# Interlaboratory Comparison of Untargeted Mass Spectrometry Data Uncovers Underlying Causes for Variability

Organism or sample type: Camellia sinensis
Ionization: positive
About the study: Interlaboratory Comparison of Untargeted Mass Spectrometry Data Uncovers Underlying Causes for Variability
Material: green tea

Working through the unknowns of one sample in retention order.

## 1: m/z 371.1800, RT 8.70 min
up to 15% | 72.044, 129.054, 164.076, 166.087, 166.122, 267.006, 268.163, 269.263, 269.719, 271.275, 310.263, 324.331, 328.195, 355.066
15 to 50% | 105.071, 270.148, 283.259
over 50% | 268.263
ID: Reads as siloxane background ion. A better scan would help confirm this. (p = 0.93)

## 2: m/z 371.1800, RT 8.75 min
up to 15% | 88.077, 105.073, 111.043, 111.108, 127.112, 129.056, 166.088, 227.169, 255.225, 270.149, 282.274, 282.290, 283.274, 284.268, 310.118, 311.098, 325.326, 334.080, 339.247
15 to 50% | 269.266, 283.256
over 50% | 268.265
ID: Reads as siloxane background ion. A better scan would help confirm this. (p = 0.93)

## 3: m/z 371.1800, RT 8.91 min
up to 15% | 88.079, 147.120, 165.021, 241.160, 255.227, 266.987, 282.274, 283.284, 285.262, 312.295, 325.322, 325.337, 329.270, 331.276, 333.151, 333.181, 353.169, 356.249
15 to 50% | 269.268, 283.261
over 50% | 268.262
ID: Reads as siloxane background ion. A better scan would help confirm this. (p = 0.93)
